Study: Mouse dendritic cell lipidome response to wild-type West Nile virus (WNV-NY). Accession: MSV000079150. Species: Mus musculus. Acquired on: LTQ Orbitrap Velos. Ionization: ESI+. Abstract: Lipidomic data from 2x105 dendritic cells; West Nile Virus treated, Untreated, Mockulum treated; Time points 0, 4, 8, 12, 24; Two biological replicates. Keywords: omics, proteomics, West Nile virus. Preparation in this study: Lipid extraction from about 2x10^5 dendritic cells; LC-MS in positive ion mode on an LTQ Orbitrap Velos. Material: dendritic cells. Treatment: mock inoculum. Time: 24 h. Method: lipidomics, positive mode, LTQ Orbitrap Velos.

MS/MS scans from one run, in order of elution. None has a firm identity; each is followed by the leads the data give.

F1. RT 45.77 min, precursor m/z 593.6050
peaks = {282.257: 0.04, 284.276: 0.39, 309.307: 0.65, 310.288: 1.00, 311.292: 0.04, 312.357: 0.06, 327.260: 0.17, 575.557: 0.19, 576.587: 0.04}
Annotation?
The ion is C38H77N2O2+. A better scan would help confirm this.

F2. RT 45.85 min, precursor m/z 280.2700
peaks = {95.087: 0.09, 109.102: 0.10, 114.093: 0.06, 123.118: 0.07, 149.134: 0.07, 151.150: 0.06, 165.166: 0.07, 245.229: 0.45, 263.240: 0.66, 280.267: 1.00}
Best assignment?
No confident formula. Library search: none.

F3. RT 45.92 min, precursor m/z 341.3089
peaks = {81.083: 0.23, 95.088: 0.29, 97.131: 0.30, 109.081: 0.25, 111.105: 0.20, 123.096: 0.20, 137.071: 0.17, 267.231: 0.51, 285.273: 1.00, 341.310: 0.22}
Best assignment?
Tentative composition C21H41O3+. A better scan would help confirm this. Much of the strong signal is not assigned to this ion.

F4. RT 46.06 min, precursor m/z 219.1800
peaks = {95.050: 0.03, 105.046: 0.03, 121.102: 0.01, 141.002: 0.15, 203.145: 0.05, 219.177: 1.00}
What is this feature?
No confident formula. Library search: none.

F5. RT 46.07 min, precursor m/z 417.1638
peaks = {117.011: 0.74, 119.087: (0.08, "C9H11+"), 147.022: (0.18, "C5H8O3P+"), 147.119: (0.10, "C11H15+"), 165.033: 0.21, 210.994: (0.06, "C5H9O5P2+"), 229.005: (0.15, "C5H11O6P2+"), 305.037: (0.08, "C11H15O6P2+"), 361.101: (0.28, "C15H23O6P2+"), 417.164: (1.00, "precursor")}
What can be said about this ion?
[M+H]+ of C19H30O6P2; a weak lead is CC(C)(C)c1ccc(OP2OCC3(COP(O)OC3)CO2)c(C(C)(C)C)c1 or something close to it. (p = 0.52).
Candidates for C19H30O6P2 [M+H]+, with the chance of each: CC(C)(C)c1ccc(OP2OCC3(COP(O)OC3)CO2)c(C(C)(C)C)c1, p=35%; CC(C)(C)c1cccc(C(C)(C)C)c1OP1OCC2(COP(O)OC2)CO1 (in silico), p=3%; not listed, p=62%

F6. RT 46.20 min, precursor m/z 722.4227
peaks = {191.145: (0.02, "C13H19O+"), 213.127: (0.15, "C13H18NaO+"), 532.285: 0.37, 722.423: (1.00, "precursor")}
What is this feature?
Ion C42H57N3NaO6+, likely [M+Na]+ of C42H57N3O6; structure open. Class: Benzene and substituted derivatives. (p = 0.89).
Candidates for C42H57N3O6 [M+Na]+, with the chance of each: Antioxidant TH-1790, Cc1cc(C(C)(C)C)c(O)c(C)c1Cn1c(=O)n(Cc2c(C)cc(C(C)(C)C)c(O)c2C)c(=O)n(Cc2c(C)cc(C(C)(C)C)c(O)c2C)c1=O, p=30%; CCc1cc(Cn2c(=O)n(Cc3cc(CC)c(O)c(C(C)(C)C)c3)c(=O)n(Cc3cc(CC)c(O)c(C(C)(C)C)c3)c2=O)cc(C(C)(C)C)c1O, p=4%; CC(C)c1cc(Cn2c(=O)n(Cc3cc(C(C)C)c(O)c(C(C)C)c3)c(=O)n(Cc3cc(C(C)C)c(O)c(C(C)C)c3)c2=O)cc(C(C)C)c1O, p=4%; not listed, p=62%

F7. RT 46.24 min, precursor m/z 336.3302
peaks = {95.087: (0.14, "C7H11+"), 97.102: (0.11, "C7H13+"), 109.103: (0.13, "C8H13+"), 123.118: (0.10, "C9H15+"), 128.108: (0.07, "C7H14NO+"), 135.118: (0.07, "C10H15+"), 142.124: (0.07, "C8H16NO+"), 301.293: (0.34, "C22H37+"), 319.303: (0.64, "C22H39O+"), 336.330: (1.00, "precursor")}
Which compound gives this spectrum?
The ion is C22H42NO+. (p = 0.99)

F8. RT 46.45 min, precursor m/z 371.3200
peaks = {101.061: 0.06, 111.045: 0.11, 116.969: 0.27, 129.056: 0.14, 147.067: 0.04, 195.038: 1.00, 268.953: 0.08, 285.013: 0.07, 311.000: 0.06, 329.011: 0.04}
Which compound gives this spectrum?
The ion is C22H43O4+. Much of the strong signal is not assigned to this ion.

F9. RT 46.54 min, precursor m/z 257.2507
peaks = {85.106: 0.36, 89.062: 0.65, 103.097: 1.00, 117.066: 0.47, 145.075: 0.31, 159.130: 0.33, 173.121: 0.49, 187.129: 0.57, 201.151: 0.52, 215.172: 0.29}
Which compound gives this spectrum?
Tentative composition C16H33O2+. A better scan would help confirm this. Much of the strong signal is not assigned to this ion.

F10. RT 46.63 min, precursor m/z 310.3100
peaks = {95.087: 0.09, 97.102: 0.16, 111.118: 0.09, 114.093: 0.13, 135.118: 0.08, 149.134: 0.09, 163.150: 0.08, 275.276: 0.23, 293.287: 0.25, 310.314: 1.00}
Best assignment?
By mass alone: 111.118 C8H15+, 97.102 C7H13+, 95.087 C7H11+. No confident formula. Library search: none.

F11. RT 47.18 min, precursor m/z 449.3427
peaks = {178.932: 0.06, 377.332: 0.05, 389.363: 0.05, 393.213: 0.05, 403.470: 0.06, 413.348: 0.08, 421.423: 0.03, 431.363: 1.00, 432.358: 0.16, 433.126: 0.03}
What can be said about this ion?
Tentative composition C26H45N2O4+. A better scan would help confirm this. Much of the strong signal is not assigned to this ion.

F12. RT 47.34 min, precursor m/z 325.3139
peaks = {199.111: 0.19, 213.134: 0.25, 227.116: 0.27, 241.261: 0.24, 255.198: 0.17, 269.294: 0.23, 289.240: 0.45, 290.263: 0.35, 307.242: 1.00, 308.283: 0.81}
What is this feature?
The ion is C21H41O2+. A better scan would help confirm this. Much of the strong signal is not assigned to this ion.

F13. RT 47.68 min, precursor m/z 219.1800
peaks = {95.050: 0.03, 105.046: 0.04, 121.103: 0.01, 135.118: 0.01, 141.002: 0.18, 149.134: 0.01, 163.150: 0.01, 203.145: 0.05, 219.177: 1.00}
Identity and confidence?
No confident formula. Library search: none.

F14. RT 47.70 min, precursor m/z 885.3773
peaks = {649.275: 0.11, 689.243: 0.09, 767.315: (1.00, "C48H49O5P2+"), 807.340: 0.62}
What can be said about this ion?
Tentatively CC(C)(c1ccccc1)c1ccc(OP2(=O)OCC3(CO2)COP(=O)(Oc2ccc(C(C)(C)c4ccccc4)cc2C(C)(C)c2ccccc2)OC3)c(C(C)(C)c2ccccc2)c1 (C53H58O8P2, [M+H]+). A better scan would help confirm this. (p = 0.64).
Candidates for C53H58O8P2 [M+H]+, with the chance of each: CC(C)(c1ccccc1)c1ccc(OP2(=O)OCC3(CO2)COP(=O)(Oc2ccc(C(C)(C)c4ccccc4)cc2C(C)(C)c2ccccc2)OC3)c(C(C)(C)c2ccccc2)c1, p=64%; not listed, p=36%

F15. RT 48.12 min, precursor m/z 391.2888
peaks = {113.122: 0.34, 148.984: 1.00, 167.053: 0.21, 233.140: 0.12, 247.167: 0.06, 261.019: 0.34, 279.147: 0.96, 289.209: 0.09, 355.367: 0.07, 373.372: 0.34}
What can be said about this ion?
Tentative composition C24H39O4+. A better scan would help confirm this. Much of the strong signal is not assigned to this ion.

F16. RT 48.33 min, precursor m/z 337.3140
peaks = {97.080: 0.04, 135.066: 0.05, 149.063: 0.04, 151.152: 0.04, 165.176: 0.04, 247.219: 0.24, 263.227: 0.04, 265.256: (1.00, "C18H33O+"), 319.272: 0.13, 320.301: 0.05}
What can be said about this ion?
The ion is C22H41O2+. A better scan would help confirm this. (p = 0.97)

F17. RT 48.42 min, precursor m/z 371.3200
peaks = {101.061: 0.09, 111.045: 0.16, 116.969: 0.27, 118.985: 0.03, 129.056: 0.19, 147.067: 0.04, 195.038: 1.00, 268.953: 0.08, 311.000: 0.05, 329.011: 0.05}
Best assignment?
The ion is C22H43O4+. Much of the strong signal is not assigned to this ion.

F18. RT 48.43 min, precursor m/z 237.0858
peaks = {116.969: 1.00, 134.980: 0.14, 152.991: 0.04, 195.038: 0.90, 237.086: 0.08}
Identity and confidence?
Likely calcium adduct ion: CaC8H21O3S+. (p = 0.93)

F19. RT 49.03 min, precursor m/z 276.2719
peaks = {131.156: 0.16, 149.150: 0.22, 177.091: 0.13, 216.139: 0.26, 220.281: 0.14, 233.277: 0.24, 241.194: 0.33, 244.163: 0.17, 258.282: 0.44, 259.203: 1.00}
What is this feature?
No confident formula. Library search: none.

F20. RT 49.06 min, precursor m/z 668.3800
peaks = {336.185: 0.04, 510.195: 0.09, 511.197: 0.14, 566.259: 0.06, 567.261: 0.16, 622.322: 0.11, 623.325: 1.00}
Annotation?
Mass differences fit C2H7N to 623.325. Candidate ion formulas, none certain: C31H59NO12P+, score 0.10; C36H55NNaO9+, score 0.09. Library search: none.

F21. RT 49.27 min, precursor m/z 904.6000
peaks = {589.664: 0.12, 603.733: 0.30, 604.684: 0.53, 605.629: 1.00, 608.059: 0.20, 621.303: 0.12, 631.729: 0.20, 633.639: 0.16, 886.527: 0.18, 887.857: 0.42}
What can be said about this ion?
A weak lead: PI 38:4, C47H83O13P, [M+NH4]+.

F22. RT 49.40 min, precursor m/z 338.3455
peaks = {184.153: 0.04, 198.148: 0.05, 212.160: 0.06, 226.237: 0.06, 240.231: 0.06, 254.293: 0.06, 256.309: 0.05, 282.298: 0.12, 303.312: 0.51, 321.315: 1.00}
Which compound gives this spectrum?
The ion is C22H44NO+. A better scan would help confirm this.

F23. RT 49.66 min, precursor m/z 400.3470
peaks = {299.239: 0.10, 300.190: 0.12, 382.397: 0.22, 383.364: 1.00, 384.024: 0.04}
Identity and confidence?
Tentative composition C23H46NO4+. A better scan would help confirm this. Much of the strong signal is not assigned to this ion.

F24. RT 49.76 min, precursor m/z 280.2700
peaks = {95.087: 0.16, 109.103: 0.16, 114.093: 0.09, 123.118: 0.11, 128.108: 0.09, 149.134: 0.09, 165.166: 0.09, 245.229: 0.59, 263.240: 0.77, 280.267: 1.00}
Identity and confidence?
No confident formula. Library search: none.

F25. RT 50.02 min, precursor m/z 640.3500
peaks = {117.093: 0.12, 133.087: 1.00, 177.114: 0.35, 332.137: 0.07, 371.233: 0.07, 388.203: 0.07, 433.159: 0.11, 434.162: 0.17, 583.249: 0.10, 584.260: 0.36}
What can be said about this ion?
By mass alone: 133.087 C6H13O3+, 117.093 C6H13O2+. No confident formula. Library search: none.

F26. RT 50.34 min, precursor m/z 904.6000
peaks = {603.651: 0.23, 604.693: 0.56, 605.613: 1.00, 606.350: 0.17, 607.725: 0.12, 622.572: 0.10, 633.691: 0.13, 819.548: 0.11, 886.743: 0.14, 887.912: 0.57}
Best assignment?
Tentative composition C47H87NO13P+.

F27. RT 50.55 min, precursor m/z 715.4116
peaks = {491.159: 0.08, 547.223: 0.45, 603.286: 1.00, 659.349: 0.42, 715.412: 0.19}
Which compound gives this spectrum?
Mass differences fit C4H8 to 659.349. Candidate ion formulas, none certain: C40H59O11+, score 0.62. If right, neutral C40H58O11, [M+H]+. If C40H59O11+: assigned ions: 659.349 C36H51O11+, 603.286 C32H43O11+, 547.223 C28H35O11+, 491.159 C24H27O11+. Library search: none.

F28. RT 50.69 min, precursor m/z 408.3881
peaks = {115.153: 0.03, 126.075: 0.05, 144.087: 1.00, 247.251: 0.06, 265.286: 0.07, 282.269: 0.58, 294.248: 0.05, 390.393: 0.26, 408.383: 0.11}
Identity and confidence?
The ion is C26H50NO2+. A better scan would help confirm this. Much of the strong signal is not assigned to this ion.

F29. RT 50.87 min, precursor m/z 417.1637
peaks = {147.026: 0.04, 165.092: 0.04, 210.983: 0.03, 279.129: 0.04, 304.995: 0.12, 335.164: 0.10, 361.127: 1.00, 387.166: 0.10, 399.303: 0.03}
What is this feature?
The ion is C19H31O6P2+. A better scan would help confirm this. Much of the strong signal is not assigned to this ion.

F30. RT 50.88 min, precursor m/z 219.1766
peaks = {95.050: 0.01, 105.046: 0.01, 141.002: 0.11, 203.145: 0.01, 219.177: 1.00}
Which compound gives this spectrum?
Tentative composition C15H23O+.

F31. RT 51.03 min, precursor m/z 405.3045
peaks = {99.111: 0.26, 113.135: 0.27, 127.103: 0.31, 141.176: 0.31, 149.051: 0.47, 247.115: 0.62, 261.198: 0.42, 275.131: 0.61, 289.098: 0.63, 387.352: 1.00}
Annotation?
The ion is C25H41O4+. A better scan would help confirm this. Much of the strong signal is not assigned to this ion.

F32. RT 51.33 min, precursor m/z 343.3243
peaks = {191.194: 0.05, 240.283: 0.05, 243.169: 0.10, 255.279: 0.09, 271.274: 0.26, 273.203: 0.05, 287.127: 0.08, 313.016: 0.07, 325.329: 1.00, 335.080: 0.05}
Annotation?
Tentative composition C21H43O3+. A better scan would help confirm this. Much of the strong signal is not assigned to this ion.

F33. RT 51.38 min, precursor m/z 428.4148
peaks = {95.087: 0.03, 144.140: (0.21, "C8H18NO+"), 266.287: (0.25, "C18H36N+"), 284.298: (0.44, "C18H38NO+"), 302.309: (0.12, "C18H40NO2+"), 392.393: (0.08, "C26H50NO+"), 410.404: (1.00, "C26H52NO2+")}
Annotation?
A weak lead: Cer 26:0;O2, C26H53NO3, [M+H]+. (p = 0.64)

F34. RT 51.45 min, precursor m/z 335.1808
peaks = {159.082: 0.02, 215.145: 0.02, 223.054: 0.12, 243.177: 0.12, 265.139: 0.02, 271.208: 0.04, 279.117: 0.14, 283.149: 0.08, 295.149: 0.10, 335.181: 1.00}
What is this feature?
Candidate ion formulas, none certain: C20H28ClO2+, score 0.12. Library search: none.
